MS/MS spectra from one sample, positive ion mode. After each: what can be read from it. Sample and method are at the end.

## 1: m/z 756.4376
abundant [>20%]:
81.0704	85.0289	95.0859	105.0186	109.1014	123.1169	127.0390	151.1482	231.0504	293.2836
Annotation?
Ion formula probably C35H66NO16+. Confidence 0.56. tR 5.9 min.
Peaks:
- m/z 293.2836 C20H37O+
- m/z 231.0504 C9H11O7+
- m/z 151.1482 C11H19+
- m/z 127.0390 C6H7O3+
- m/z 123.1169 C9H15+
- m/z 109.1014 C8H13+
- m/z 105.0186 C3H5O4+
- m/z 95.0859 C7H11+
- m/z 85.0289 C4H5O2+
- m/z 81.0704 C6H9+

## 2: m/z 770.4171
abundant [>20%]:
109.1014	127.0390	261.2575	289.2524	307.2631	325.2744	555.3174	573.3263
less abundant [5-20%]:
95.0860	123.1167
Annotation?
Low-mass fragments fit 127.0390 C6H7O3+, 123.1167 C9H15+, 109.1014 C8H13+, 95.0860 C7H11+. tR 5.9 min.

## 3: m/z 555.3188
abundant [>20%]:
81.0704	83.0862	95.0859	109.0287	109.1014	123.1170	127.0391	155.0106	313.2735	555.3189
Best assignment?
Low-mass fragments fit 127.0391 C6H7O3+, 123.1170 C9H15+, 109.1014 C8H13+, 109.0287 C6H5O2+, 95.0859 C7H11+, 83.0862 C6H11+, 81.0704 C6H9+. tR 5.9 min.

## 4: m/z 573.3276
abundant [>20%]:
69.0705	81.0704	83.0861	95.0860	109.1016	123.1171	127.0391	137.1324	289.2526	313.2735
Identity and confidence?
Ion C29H49O11+, likely [M+H]+ of C29H48O11; structure open. Confidence 0.81. tR 5.9 min.
Peaks:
- m/z 313.2735 C19H37O3+
- m/z 289.2526 C20H33O+
- m/z 137.1324 C10H17+
- m/z 127.0391 C6H7O3+
- m/z 123.1171 C9H15+
- m/z 109.1016 C8H13+
- m/z 95.0860 C7H11+
- m/z 83.0861 C6H11+
- m/z 81.0704 C6H9+
- m/z 69.0705 C5H9+

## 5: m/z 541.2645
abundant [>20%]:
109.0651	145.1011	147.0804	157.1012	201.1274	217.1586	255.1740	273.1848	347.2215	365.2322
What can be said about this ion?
Ion formula probably C27H41O11+. Confidence 0.83. tR 5.9 min.
Peaks:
- m/z 365.2322 C21H33O5+
- m/z 347.2215 C21H31O4+
- m/z 273.1848 C18H25O2+
- m/z 255.1740 C18H23O+
- m/z 217.1586 C15H21O+
- m/z 201.1274 C14H17O+
- m/z 157.1012 C12H13+
- m/z 147.0804 C10H11O+
- m/z 145.1011 C11H13+
- m/z 109.0651 C7H9O+

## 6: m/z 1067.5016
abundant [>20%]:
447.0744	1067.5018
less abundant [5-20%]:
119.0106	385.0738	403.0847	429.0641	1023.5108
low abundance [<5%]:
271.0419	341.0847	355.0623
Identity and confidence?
Ion C51H80NaO22+, likely [M+Na]+ of C51H80O22; structure open. This ion alone may not settle the call. Confidence 0.86. tR 6.0 min.
Peaks:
- m/z 1067.5018 precursor
- m/z 1023.5108 C50H80NaO20+ (loss of CO2)
- m/z 447.0744 C15H20NaO14+
- m/z 429.0641 C15H18NaO13+
- m/z 403.0847 C14H20NaO12+
- m/z 385.0738 C14H18NaO11+
- m/z 341.0847 C13H18NaO9+
- m/z 271.0419 C9H12NaO8+
- m/z 119.0106 C5H4NaO2+

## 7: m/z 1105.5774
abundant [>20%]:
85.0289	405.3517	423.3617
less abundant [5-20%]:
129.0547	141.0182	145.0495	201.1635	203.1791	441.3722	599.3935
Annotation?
Ion C54H89O23+, likely [M+H]+ of C54H88O23; structure open. Likely class: Prenol lipids. Confidence 0.98. tR 6.0 min.
Peaks:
- m/z 441.3722 C30H49O2+
- m/z 423.3617 C30H47O+
- m/z 405.3517 C30H45+
- m/z 203.1791 C15H23+
- m/z 201.1635 C15H21+
- m/z 145.0495 C6H9O4+
- m/z 141.0182 C6H5O4+
- m/z 129.0547 C6H9O3+
- m/z 85.0289 C4H5O2+
Ranked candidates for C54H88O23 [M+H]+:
- Primulic acid, CC1OC(OC2C(OC3CCC4(C)C(CCC5(C)C4CC=C4C6CC(C)(C)CCC6(CO)C(O)CC45C)C3(C)C)OC(C(=O)O)C(OC3OC(COC4OC(CO)C(O)C(O)C4O)C(O)C(O)C3O)C2O)C(O)C(O)C1O: 0.26
- CC1OC(OC2C(OC3OC(CO)C(O)C(O)C3OC3OC(CO)C(O)C(O)C3O)OC(C(=O)OC3CCC4(C)C(CCC5(C)C4CC=C4C6CC(C)(C)CCC6(CO)C(O)CC45C)C3(C)C)C(O)C2O)C(O)C(O)C1O: 0.06
- none of these: 0.68

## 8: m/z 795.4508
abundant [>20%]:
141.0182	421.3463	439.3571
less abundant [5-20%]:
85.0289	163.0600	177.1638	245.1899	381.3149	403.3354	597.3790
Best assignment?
Ion C42H67O14+, likely [M+H]+ of C42H66O14; structure open. Confidence 0.84. tR 6.0 min.
Peaks:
- m/z 597.3790 C36H53O7+
- m/z 439.3571 C30H47O2+
- m/z 421.3463 C30H45O+
- m/z 403.3354 C30H43+
- m/z 381.3149 C27H41O+
- m/z 245.1899 C17H25O+
- m/z 177.1638 C13H21+
- m/z 163.0600 C6H11O5+
- m/z 141.0182 C6H5O4+
- m/z 85.0289 C4H5O2+
Ranked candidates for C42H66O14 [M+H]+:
- CC1(C)CC(=O)C2(C)CCC3(C)C(=CCC4C5(C)CCC(OC6OC(C(=O)O)C(O)C(O)C6OC6OC(CO)C(O)C(O)C6O)C(C)(CO)C5CCC43C)C2C1: 0.11
- none of these: 0.89

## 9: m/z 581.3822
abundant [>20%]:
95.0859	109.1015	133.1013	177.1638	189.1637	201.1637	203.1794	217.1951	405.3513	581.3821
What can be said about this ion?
Ion formula probably C36H53O6+. Confidence 0.78. tR 6.0 min.
Peaks:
- m/z 581.3821 precursor
- m/z 405.3513 C30H45+
- m/z 217.1951 C16H25+
- m/z 203.1794 C15H23+
- m/z 201.1637 C15H21+
- m/z 189.1637 C14H21+
- m/z 177.1638 C13H21+
- m/z 133.1013 C10H13+
- m/z 109.1015 C8H13+
- m/z 95.0859 C7H11+

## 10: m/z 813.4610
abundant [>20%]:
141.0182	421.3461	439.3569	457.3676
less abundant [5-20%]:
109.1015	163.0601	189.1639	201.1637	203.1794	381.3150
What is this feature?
Tentatively Kudzusaponin SA1, CC1(C)CC2C3=CCC4C5(C)CCC(OC6OC(C(=O)O)C(O)C(O)C6OC6OC(CO)C(O)C(O)C6O)C(C)(CO)C5CCC4(C)C3(C)CCC2(C)C(O)C1O or a related isomer (C42H68O15, [M+H]+). Confidence 0.52. tR 6.0 min.
Peaks:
- m/z 457.3676 C30H49O3+
- m/z 439.3569 C30H47O2+
- m/z 421.3461 C30H45O+
- m/z 381.3150 C27H41O+
- m/z 203.1794 C15H23+
- m/z 201.1637 C15H21+
- m/z 189.1639 C14H21+
- m/z 163.0601 C6H11O5+
- m/z 141.0182 C6H5O4+
- m/z 109.1015 C8H13+
Ranked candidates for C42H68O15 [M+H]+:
- Kudzusaponin SA1, CC1(C)CC2C3=CCC4C5(C)CCC(OC6OC(C(=O)O)C(O)C(O)C6OC6OC(CO)C(O)C(O)C6O)C(C)(CO)C5CCC4(C)C3(C)CCC2(C)C(O)C1O: 0.16
- none of these: 0.84

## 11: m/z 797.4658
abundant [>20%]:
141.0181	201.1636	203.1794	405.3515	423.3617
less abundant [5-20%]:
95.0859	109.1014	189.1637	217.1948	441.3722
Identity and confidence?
Tentatively Soyasaponin III, CC1(C)CC(O)C2(C)CCC3(C)C(=CCC4C5(C)CCC(OC6OC(C(=O)O)C(O)C(O)C6OC6OC(CO)C(O)C(O)C6O)C(C)(CO)C5CCC43C)C2C1 or a related isomer (C42H68O14, [M+H]+). Confidence 0.52. tR 6.1 min.
Peaks:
- m/z 441.3722 C30H49O2+
- m/z 423.3617 C30H47O+
- m/z 405.3515 C30H45+
- m/z 217.1948 C16H25+
- m/z 203.1794 C15H23+
- m/z 201.1636 C15H21+
- m/z 189.1637 C14H21+
- m/z 141.0181 C6H5O4+
- m/z 109.1014 C8H13+
- m/z 95.0859 C7H11+
Ranked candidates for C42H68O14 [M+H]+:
- Soyasaponin III, CC1(C)CC(O)C2(C)CCC3(C)C(=CCC4C5(C)CCC(OC6OC(C(=O)O)C(O)C(O)C6OC6OC(CO)C(O)C(O)C6O)C(C)(CO)C5CCC43C)C2C1: 0.29
- none of these: 0.71

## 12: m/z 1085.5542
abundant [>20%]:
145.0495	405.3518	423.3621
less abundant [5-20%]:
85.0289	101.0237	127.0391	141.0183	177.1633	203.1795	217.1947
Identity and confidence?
Tentatively CC1=C(O)C(=O)CC(OC2CC(C)(C)CC3C4=CCC5C6(C)CCC(OC7OC(C(=O)O)C(O)C(O)C7OC7OC(CO)C(O)C(O)C7OC7OC(CO)C(O)C(O)C7O)C(C)(CO)C6CCC5(C)C4(C)CCC23C)O1 or a related isomer (C54H84O22, [M+H]+). Confidence 0.51. tR 6.2 min.
Peaks:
- m/z 423.3621 C30H47O+
- m/z 405.3518 C30H45+
- m/z 217.1947 C16H25+
- m/z 203.1795 C15H23+
- m/z 177.1633 C13H21+
- m/z 145.0495 C6H9O4+
- m/z 141.0183 C6H5O4+
- m/z 127.0391 C6H7O3+
- m/z 101.0237 C4H5O3+
- m/z 85.0289 C4H5O2+

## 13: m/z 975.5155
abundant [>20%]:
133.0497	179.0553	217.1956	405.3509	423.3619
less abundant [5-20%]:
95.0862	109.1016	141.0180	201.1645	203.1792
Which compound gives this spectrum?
Ion C48H79O20+, likely [M+H]+ of C48H78O20; structure open. Confidence 0.73. tR 6.2 min.
Peaks:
- m/z 423.3619 C30H47O+
- m/z 405.3509 C30H45+
- m/z 217.1956 C16H25+
- m/z 203.1792 C15H23+
- m/z 201.1645 C15H21+
- m/z 179.0553 C6H11O6+
- m/z 141.0180 C6H5O4+
- m/z 133.0497 C5H9O4+
- m/z 109.1016 C8H13+
- m/z 95.0862 C7H11+

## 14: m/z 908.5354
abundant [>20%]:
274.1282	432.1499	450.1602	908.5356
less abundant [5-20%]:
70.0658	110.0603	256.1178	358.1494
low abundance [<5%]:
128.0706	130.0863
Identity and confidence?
Ion formula probably C48H78NO15+. Confidence 0.65. tR 6.2 min.
Peaks:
- m/z 908.5356 precursor
- m/z 450.1602 C18H28NO12+
- m/z 432.1499 C18H26NO11+
- m/z 358.1494 C16H24NO8+
- m/z 274.1282 C12H20NO6+
- m/z 256.1178 C12H18NO5+
- m/z 130.0863 C6H12NO2+
- m/z 128.0706 C6H10NO2+
- m/z 110.0603 C6H8NO+
- m/z 70.0658 C4H8N+

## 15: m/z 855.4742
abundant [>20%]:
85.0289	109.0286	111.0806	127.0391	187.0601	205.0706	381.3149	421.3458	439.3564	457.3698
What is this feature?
Ion C44H71O16+, likely [M+H]+ of C44H70O16; structure open. Confidence 0.75. tR 6.3 min.
Peaks:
- m/z 457.3698 C30H49O3+
- m/z 439.3564 C30H47O2+
- m/z 421.3458 C30H45O+
- m/z 381.3149 C27H41O+
- m/z 205.0706 C8H13O6+
- m/z 187.0601 C8H11O5+
- m/z 127.0391 C6H7O3+
- m/z 111.0806 C7H11O+
- m/z 109.0286 C6H5O2+
- m/z 85.0289 C4H5O2+

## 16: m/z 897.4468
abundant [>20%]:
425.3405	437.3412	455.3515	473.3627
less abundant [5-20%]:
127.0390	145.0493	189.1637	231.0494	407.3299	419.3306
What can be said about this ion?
Ion C45H69O18+, likely [M+H]+ of C45H68O18; structure open. Confidence 0.84. tR 6.3 min.
Peaks:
- m/z 473.3627 C30H49O4+
- m/z 455.3515 C30H47O3+
- m/z 437.3412 C30H45O2+
- m/z 425.3405 C29H45O2+
- m/z 419.3306 C30H43O+
- m/z 407.3299 C29H43O+
- m/z 231.0494 C9H11O7+
- m/z 189.1637 C14H21+
- m/z 145.0493 C6H9O4+
- m/z 127.0390 C6H7O3+

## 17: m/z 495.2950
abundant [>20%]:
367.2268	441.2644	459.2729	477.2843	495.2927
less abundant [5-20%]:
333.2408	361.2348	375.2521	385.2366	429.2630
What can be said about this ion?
Losses from the precursor: H2O to 477.2843, 3 H2O to 441.2644. tR 6.4 min.

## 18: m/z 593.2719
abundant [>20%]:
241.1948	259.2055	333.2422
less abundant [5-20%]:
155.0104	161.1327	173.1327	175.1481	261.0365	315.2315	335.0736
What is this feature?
Likely the lipid LPI 18:4 (C27H45O12P, [M+H]+). Confidence 0.83. tR 6.4 min.
Peaks:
- m/z 335.0736 C9H20O11P+
- m/z 333.2422 C21H33O3+
- m/z 315.2315 C21H31O2+
- m/z 261.0365 C6H14O9P+
- m/z 259.2055 C18H27O+
- m/z 241.1948 C18H25+
- m/z 175.1481 C13H19+
- m/z 173.1327 C13H17+
- m/z 161.1327 C12H17+
- m/z 155.0104 C3H8O5P+

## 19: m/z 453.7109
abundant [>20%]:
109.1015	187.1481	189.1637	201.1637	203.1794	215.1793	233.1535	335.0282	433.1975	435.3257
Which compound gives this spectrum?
Low-mass fragments fit 109.1015 C8H13+. tR 6.4 min.

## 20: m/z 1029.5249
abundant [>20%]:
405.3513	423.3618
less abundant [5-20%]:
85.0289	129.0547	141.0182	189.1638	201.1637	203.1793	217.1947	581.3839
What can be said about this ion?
Likely Pisumsaponin I, CC1OC(OC2C(OC3C(OC4CCC5(C)C(CCC6(C)C5CC=C5C7CC(C)(C)CC(OC(=O)CC(=O)O)C7(C)CCC56C)C4(C)CO)OC(C(=O)O)C(O)C3O)OC(CO)C(O)C2O)C(O)C(O)C1O or a close isomer (C51H80O21, [M+H]+). Likely class: Prenol lipids. Confidence 0.84. tR 6.4 min.
Peaks:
- m/z 581.3839 C36H53O6+
- m/z 423.3618 C30H47O+
- m/z 405.3513 C30H45+
- m/z 217.1947 C16H25+
- m/z 203.1793 C15H23+
- m/z 201.1637 C15H21+
- m/z 189.1638 C14H21+
- m/z 141.0182 C6H5O4+
- m/z 129.0547 C6H9O3+
- m/z 85.0289 C4H5O2+
Ranked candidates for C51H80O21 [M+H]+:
- Pisumsaponin I, CC1OC(OC2C(OC3C(OC4CCC5(C)C(CCC6(C)C5CC=C5C7CC(C)(C)CC(OC(=O)CC(=O)O)C7(C)CCC56C)C4(C)CO)OC(C(=O)O)C(O)C3O)OC(CO)C(O)C2O)C(O)C(O)C1O: 0.08
- 3-(4'O-Malonyl)Rha(1-2)Gal(1-2)GluA-Soyasaponenol B( NMR), CC1OC(OC2C(OC3C(OC4CCC5(C)C(CCC6(C)C5CC=C5C7CC(C)(C)CC(O)C7(C)CCC56C)C4(C)CO)OC(C(=O)O)C(O)C3O)OC(CO)C(O)C2O)C(O)C(O)C1OC(=O)CC(=O)O: 0.06
- none of these: 0.86

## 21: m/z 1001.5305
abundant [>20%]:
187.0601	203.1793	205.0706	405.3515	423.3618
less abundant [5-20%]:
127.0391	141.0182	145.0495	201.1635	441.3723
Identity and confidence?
Ion C50H81O20+, likely [M+H]+ of C50H80O20; structure open. Confidence 0.87. tR 6.4 min.
Peaks:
- m/z 441.3723 C30H49O2+
- m/z 423.3618 C30H47O+
- m/z 405.3515 C30H45+
- m/z 205.0706 C8H13O6+
- m/z 203.1793 C15H23+
- m/z 201.1635 C15H21+
- m/z 187.0601 C8H11O5+
- m/z 145.0495 C6H9O4+
- m/z 141.0182 C6H5O4+
- m/z 127.0391 C6H7O3+

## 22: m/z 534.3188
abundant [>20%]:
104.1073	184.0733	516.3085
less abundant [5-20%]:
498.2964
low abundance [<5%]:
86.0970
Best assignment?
Likely the lipid PC 18:2 (C26H48NO8P, [M+H]+). Confidence 0.88. tR 6.5 min.
Peaks:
- m/z 516.3085 C26H47NO7P+ (loss of H2O)
- m/z 184.0733 C5H15NO4P+
- m/z 104.1073 C5H14NO+
- m/z 86.0970 C5H12N+

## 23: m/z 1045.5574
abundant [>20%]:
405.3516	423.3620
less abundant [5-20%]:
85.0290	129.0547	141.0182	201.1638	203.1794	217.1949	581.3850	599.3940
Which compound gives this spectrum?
Ion C52H85O21+, likely [M+H]+ of C52H84O21; structure open. Confidence 0.90. tR 6.6 min.
Peaks:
- m/z 599.3940 C36H55O7+
- m/z 581.3850 C36H53O6+
- m/z 423.3620 C30H47O+
- m/z 405.3516 C30H45+
- m/z 217.1949 C16H25+
- m/z 203.1794 C15H23+
- m/z 201.1638 C15H21+
- m/z 141.0182 C6H5O4+
- m/z 129.0547 C6H9O3+
- m/z 85.0290 C4H5O2+

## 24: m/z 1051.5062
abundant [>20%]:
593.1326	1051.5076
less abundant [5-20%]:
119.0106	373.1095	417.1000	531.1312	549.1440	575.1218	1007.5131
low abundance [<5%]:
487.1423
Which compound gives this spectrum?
Ion C51H80NaO21+, likely [M+Na]+ of C51H80O21; structure open. Likely class: Prenol lipids. Confidence 0.71. tR 6.7 min.
Peaks:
- m/z 1051.5076 precursor
- m/z 593.1326 C21H30NaO18+
- m/z 487.1423 C19H28NaO13+
- m/z 417.1000 C15H22NaO12+
- m/z 373.1095 C14H22NaO10+
- m/z 119.0106 C5H4NaO2+
Ranked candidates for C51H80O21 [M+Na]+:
- COC1C(O)C(OC2C(OC3C(OC4CCC5(C)C(CCC6(C)C5CC=C5C7CC(C)(C)CC(O)C7(C)CCC56C)C4(C)CO)OC(C(=O)O)C(O)C3O)OC(C(=O)O)C(O)C2O)OC(CO)C1OC(C)=O: 0.06
- 3-(4'O-Malonyl)Rha(1-2)Gal(1-2)GluA-Soyasaponenol B( NMR), CC1OC(OC2C(OC3C(OC4CCC5(C)C(CCC6(C)C5CC=C5C7CC(C)(C)CC(O)C7(C)CCC56C)C4(C)CO)OC(C(=O)O)C(O)C3O)OC(CO)C(O)C2O)C(O)C(O)C1OC(=O)CC(=O)O: 0.05
- none of these: 0.89

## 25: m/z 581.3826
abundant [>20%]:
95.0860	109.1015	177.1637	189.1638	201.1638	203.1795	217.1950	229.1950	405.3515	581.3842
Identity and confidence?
Ion formula probably C36H53O6+. Confidence 0.78. tR 6.7 min.
Peaks:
- m/z 581.3842 precursor
- m/z 405.3515 C30H45+
- m/z 229.1950 C17H25+
- m/z 217.1950 C16H25+
- m/z 203.1795 C15H23+
- m/z 201.1638 C15H21+
- m/z 189.1638 C14H21+
- m/z 177.1637 C13H21+
- m/z 109.1015 C8H13+
- m/z 95.0860 C7H11+

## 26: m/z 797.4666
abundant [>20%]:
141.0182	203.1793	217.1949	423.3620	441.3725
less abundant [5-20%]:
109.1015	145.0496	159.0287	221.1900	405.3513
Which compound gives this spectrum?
Tentatively Soyasaponin III, CC1(C)CC(O)C2(C)CCC3(C)C(=CCC4C5(C)CCC(OC6OC(C(=O)O)C(O)C(O)C6OC6OC(CO)C(O)C(O)C6O)C(C)(CO)C5CCC43C)C2C1 or a related isomer (C42H68O14, [M+H]+). Confidence 0.52. tR 6.7 min.
Peaks:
- m/z 441.3725 C30H49O2+
- m/z 423.3620 C30H47O+
- m/z 405.3513 C30H45+
- m/z 221.1900 C15H25O+
- m/z 217.1949 C16H25+
- m/z 203.1793 C15H23+
- m/z 159.0287 C6H7O5+
- m/z 145.0496 C6H9O4+
- m/z 141.0182 C6H5O4+
- m/z 109.1015 C8H13+
Ranked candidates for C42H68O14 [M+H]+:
- Soyasaponin III, CC1(C)CC(O)C2(C)CCC3(C)C(=CCC4C5(C)CCC(OC6OC(C(=O)O)C(O)C(O)C6OC6OC(CO)C(O)C(O)C6O)C(C)(CO)C5CCC43C)C2C1: 0.29
- none of these: 0.71

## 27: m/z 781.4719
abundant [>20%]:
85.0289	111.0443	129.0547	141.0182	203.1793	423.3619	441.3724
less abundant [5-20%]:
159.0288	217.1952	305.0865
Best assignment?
Ion C42H69O13+, likely [M+H]+ of C42H68O13; structure open. Confidence 0.89. tR 6.7 min.
Peaks:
- m/z 441.3724 C30H49O2+
- m/z 423.3619 C30H47O+
- m/z 305.0865 C12H17O9+
- m/z 217.1952 C16H25+
- m/z 203.1793 C15H23+
- m/z 159.0288 C6H7O5+
- m/z 141.0182 C6H5O4+
- m/z 129.0547 C6H9O3+
- m/z 111.0443 C6H7O2+
- m/z 85.0289 C4H5O2+

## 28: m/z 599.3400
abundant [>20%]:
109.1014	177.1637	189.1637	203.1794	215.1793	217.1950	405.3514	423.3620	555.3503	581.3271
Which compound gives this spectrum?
Losses from the precursor: CO2 to 555.3503. Low-mass fragments fit 109.1014 C8H13+. Ranked ion formulas (unconfirmed): C29H52NaO11+, score 0.44; C35H51O6S+, score 0.11. tR 6.7 min.

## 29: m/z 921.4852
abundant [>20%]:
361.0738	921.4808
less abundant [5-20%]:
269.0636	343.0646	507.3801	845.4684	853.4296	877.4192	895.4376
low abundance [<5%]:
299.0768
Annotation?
Ion C46H74NaO17+, likely [M+Na]+ of C46H74O17; structure open. Confidence 0.76. tR 6.9 min.
Peaks:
- m/z 921.4808 precursor
- m/z 877.4192 C43H66NaO17+ (loss of C3H8)
- m/z 507.3801 C32H52NaO3+
- m/z 361.0738 C12H18NaO11+
- m/z 343.0646 C12H16NaO10+
- m/z 299.0768 C13H15O8+
- m/z 269.0636 C10H14NaO7+

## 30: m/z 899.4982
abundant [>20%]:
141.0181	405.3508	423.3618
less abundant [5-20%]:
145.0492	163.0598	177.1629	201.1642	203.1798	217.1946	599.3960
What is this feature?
Ion C46H75O17+, likely [M+H]+ of C46H74O17; structure open. Confidence 0.85. tR 6.9 min.
Peaks:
- m/z 599.3960 C36H55O7+
- m/z 423.3618 C30H47O+
- m/z 405.3508 C30H45+
- m/z 217.1946 C16H25+
- m/z 203.1798 C15H23+
- m/z 201.1642 C15H21+
- m/z 163.0598 C6H11O5+
- m/z 145.0492 C6H9O4+
- m/z 141.0181 C6H5O4+

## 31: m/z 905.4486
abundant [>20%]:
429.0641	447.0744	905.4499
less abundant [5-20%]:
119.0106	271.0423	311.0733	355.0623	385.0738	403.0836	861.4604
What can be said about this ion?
Ion C45H70NaO17+, likely [M+Na]+ of C45H70O17; structure open. Confidence 0.86. tR 6.9 min.
Peaks:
- m/z 905.4499 precursor
- m/z 861.4604 C44H70NaO15+ (loss of CO2)
- m/z 447.0744 C15H20NaO14+
- m/z 429.0641 C15H18NaO13+
- m/z 403.0836 C14H20NaO12+
- m/z 385.0738 C14H18NaO11+
- m/z 311.0733 C12H16NaO8+
- m/z 271.0423 C9H12NaO8+
- m/z 119.0106 C5H4NaO2+

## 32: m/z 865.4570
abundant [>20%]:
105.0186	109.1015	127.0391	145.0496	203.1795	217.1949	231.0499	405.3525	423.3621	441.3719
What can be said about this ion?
Ion formula probably C45H69O16+. Confidence 0.77. tR 6.9 min.
Peaks:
- m/z 441.3719 C30H49O2+
- m/z 423.3621 C30H47O+
- m/z 405.3525 C30H45+
- m/z 231.0499 C9H11O7+
- m/z 217.1949 C16H25+
- m/z 203.1795 C15H23+
- m/z 145.0496 C6H9O4+
- m/z 127.0391 C6H7O3+
- m/z 109.1015 C8H13+
- m/z 105.0186 C3H5O4+

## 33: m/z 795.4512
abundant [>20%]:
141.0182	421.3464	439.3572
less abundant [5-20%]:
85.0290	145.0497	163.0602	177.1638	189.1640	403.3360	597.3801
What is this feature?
Ion C42H67O14+, likely [M+H]+ of C42H66O14; structure open. Confidence 0.83. tR 6.9 min.
Peaks:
- m/z 597.3801 C36H53O7+
- m/z 439.3572 C30H47O2+
- m/z 421.3464 C30H45O+
- m/z 403.3360 C30H43+
- m/z 189.1640 C14H21+
- m/z 177.1638 C13H21+
- m/z 163.0602 C6H11O5+
- m/z 145.0497 C6H9O4+
- m/z 141.0182 C6H5O4+
- m/z 85.0290 C4H5O2+
Ranked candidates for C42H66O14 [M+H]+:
- CC1(C)CC(=O)C2(C)CCC3(C)C(=CCC4C5(C)CCC(OC6OC(C(=O)O)C(O)C(O)C6OC6OC(CO)C(O)C(O)C6O)C(C)(CO)C5CCC43C)C2C1: 0.11
- none of these: 0.89

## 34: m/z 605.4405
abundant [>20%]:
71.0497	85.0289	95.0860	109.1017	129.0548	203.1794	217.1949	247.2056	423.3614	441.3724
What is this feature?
Ion C36H61O7+, likely [M+H]+ of C36H60O7; structure open. Confidence 0.71. tR 6.9 min.
Peaks:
- m/z 441.3724 C30H49O2+
- m/z 423.3614 C30H47O+
- m/z 247.2056 C17H27O+
- m/z 217.1949 C16H25+
- m/z 203.1794 C15H23+
- m/z 129.0548 C6H9O3+
- m/z 109.1017 C8H13+
- m/z 95.0860 C7H11+
- m/z 85.0289 C4H5O2+
- m/z 71.0497 C4H7O+

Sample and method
Source: Galega officinalis
Acquired on: Orbitrap Fusion
Setting: botanical garden, adult live plants
Title: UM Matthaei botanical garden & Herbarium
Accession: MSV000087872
